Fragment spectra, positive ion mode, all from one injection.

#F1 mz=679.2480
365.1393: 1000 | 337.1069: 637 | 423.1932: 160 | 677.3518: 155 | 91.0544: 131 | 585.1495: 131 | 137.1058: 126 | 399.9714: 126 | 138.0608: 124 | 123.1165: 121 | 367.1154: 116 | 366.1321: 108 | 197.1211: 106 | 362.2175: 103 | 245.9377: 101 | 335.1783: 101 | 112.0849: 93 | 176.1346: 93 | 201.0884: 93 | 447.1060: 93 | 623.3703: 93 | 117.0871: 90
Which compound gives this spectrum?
Ion formula probably C35H35N8O5S+. Confidence 0.68. RT 7.7 min.
Ranked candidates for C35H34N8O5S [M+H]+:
- 0.20 [C-]#[N+]C(=Cc1cc2c(s1)-c1ccc(N(C)CCOC(=O)NCc3ccc(COc4nc(N)nc5nc[nH]c45)cc3)cc1C2(C)C)C(=O)OC
- 0.12 COC(=O)C(C#N)=Cc1cc2c(s1)-c1ccc(N(C)CCOC(=O)NCc3ccc(COc4nc(N)nc5nc[nH]c45)cc3)cc1C2(C)C
- 0.68 not listed
Fragment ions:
- m/z 91.0544 C7H7+
- m/z 123.1165 C9H15+
- m/z 197.1211 C14H15N+•
- m/z 585.1495 C33H23N5O4S+•

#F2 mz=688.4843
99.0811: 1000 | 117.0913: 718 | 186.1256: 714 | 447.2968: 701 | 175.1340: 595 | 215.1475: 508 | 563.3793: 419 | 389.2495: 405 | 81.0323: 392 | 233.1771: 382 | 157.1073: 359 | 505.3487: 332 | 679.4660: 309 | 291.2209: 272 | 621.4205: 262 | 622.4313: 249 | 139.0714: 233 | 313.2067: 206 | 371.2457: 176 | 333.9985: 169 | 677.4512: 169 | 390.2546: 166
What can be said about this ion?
By mass alone: 99.0811 C6H11O+. No confident formula. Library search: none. RT 7.9 min.

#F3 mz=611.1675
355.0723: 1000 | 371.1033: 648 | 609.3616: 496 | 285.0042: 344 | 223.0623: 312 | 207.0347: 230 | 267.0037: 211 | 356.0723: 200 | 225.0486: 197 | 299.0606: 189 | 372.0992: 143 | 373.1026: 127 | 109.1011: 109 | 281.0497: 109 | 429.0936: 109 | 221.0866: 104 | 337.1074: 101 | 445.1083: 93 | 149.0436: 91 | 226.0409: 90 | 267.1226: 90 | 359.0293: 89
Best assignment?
By mass alone: 109.1011 C8H13+. No confident formula. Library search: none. RT 7.9 min.

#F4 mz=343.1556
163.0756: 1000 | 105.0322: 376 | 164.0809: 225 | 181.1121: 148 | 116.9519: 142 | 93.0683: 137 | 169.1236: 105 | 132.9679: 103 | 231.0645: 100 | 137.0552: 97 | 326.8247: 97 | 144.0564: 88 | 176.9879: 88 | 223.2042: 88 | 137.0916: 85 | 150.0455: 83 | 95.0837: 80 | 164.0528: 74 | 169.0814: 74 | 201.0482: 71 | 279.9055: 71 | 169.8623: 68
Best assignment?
[M+H]+ of C20H22O5; probably Di(propylene glycol) dibenzoate, CC(COCC(C)OC(=O)c1ccccc1)OC(=O)c1ccccc1 or a near isomer. RT 8.3 min.

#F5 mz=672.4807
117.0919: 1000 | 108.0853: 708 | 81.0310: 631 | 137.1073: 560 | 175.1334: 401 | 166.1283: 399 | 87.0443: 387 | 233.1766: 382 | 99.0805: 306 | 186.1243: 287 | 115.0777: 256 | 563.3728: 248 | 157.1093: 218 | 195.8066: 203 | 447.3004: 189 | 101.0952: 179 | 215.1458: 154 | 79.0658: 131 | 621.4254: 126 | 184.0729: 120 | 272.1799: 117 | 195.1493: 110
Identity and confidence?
By mass alone: 137.1073 C8H13N2+, 117.0919 C6H13O2+, 87.0443 C4H7O2+. No confident formula. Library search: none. RT 8.4 min.

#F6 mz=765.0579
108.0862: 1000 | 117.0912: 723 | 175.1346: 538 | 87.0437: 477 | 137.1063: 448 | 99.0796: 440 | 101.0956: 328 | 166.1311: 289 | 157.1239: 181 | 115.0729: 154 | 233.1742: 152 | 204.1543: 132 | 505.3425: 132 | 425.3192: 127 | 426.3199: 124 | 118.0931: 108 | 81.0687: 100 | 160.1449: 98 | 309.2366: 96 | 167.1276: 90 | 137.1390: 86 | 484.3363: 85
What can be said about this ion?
By mass alone: 160.1449 C7H18N3O+, 87.0437 C4H7O2+. No confident formula. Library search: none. RT 8.4 min.

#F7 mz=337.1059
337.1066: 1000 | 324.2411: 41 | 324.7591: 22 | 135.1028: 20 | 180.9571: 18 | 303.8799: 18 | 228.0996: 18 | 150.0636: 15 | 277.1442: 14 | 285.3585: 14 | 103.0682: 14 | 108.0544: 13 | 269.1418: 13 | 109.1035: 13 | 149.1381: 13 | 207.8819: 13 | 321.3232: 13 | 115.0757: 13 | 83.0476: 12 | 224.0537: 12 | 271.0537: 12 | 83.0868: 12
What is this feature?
Ion formula probably C18H18NaO5+. This scan alone may not settle the call. RT 8.5 min.

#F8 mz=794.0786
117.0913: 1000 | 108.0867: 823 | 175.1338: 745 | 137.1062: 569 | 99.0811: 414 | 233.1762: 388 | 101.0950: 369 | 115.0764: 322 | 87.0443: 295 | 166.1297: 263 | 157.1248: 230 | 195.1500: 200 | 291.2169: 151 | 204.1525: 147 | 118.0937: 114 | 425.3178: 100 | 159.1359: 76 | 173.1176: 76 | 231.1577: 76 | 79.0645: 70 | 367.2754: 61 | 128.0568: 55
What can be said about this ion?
By mass alone: 115.0764 C6H11O2+, 99.0811 C6H11O+, 87.0443 C4H7O2+. No confident formula. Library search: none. RT 8.6 min.

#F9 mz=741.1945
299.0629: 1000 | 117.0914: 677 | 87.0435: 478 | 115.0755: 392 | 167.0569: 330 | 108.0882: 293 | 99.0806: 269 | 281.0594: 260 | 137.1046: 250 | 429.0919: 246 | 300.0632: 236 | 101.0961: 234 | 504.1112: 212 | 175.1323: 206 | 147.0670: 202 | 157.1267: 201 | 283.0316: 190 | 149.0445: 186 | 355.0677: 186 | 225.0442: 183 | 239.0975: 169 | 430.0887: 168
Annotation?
Likely siloxane background ion. This scan alone may not settle the call. Confidence 0.93. RT 8.9 min.

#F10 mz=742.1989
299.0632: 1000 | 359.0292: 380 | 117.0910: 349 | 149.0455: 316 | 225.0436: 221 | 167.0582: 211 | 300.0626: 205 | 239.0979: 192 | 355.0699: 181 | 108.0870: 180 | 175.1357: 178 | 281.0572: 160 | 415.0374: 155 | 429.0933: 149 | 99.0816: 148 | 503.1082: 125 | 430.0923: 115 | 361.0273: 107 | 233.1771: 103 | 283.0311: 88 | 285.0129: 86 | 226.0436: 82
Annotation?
Likely siloxane background ion. Confidence 0.95. RT 8.9 min.

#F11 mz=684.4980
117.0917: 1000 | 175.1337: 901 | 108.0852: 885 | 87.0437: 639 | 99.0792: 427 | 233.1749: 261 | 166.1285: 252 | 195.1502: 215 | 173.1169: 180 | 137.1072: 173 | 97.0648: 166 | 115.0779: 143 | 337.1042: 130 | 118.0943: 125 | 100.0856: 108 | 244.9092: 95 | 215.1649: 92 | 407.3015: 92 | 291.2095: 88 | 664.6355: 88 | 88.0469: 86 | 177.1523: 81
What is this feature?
By mass alone: 137.1072 C8H13N2+, 117.0917 C6H13O2+, 87.0437 C4H7O2+. No confident formula. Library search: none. RT 9.0 min.

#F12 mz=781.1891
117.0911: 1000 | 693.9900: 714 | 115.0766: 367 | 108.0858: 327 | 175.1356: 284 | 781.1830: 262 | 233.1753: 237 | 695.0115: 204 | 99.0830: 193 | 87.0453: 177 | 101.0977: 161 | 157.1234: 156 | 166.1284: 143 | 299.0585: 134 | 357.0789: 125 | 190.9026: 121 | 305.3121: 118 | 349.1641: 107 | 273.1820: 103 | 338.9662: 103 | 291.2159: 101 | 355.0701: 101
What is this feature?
By mass alone: 157.1234 C9H17O2+, 115.0766 C6H11O2+, 87.0453 C4H7O2+. No confident formula. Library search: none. RT 9.0 min.

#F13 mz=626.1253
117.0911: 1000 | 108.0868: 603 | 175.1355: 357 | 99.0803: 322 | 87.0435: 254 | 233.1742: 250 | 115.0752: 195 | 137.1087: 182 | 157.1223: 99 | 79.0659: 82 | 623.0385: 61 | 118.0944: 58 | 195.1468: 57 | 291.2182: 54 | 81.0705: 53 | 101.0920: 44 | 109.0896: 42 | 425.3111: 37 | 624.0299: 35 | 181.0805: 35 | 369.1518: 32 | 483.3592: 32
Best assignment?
By mass alone: 137.1087 C8H13N2+, 87.0435 C4H7O2+, 81.0705 C6H9+. No confident formula. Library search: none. RT 9.7 min.

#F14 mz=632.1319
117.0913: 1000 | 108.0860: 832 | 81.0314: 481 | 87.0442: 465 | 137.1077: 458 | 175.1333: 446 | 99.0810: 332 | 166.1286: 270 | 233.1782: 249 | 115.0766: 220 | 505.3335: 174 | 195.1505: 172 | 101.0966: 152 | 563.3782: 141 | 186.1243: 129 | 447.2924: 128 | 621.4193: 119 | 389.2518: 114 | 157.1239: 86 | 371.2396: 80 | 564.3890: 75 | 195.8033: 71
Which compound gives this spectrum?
By mass alone: 137.1077 C8H13N2+, 115.0766 C6H11O2+, 101.0966 C6H13O+, 99.0810 C6H11O+, 87.0442 C4H7O2+. No confident formula. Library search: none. RT 9.9 min.

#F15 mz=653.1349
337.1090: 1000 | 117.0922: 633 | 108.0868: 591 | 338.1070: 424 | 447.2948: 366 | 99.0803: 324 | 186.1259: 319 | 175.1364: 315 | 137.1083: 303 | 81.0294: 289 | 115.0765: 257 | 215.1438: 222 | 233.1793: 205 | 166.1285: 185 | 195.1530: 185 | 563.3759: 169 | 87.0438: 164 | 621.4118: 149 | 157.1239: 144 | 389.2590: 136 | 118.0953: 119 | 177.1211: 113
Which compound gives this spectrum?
By mass alone: 137.1083 C8H13N2+, 117.0922 C6H13O2+, 115.0765 C6H11O2+, 87.0438 C4H7O2+. No confident formula. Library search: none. RT 10.0 min.

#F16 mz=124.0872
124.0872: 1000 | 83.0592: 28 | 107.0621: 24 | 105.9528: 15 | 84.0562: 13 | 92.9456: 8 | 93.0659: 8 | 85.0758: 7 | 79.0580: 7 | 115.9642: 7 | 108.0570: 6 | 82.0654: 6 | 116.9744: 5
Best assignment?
Ion formula C6H10N3+; adduct and structure open. RT 10.0 min.

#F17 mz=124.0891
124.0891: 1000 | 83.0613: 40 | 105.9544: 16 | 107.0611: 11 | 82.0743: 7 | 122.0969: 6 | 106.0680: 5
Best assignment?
By mass alone: 83.0613 C4H7N2+. No confident formula. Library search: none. RT 10.0 min.

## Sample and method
Organism or sample type: Homo sapiens
Acquired on: maXis
Study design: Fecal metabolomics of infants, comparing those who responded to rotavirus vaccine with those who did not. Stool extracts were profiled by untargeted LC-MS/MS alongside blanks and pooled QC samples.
Treatment: antibiotic use: <6 months
Extract: 90% ethanol
Clinical group: rotavirus vaccine non-responder
Cesarean delivery: No
Material: stool
Data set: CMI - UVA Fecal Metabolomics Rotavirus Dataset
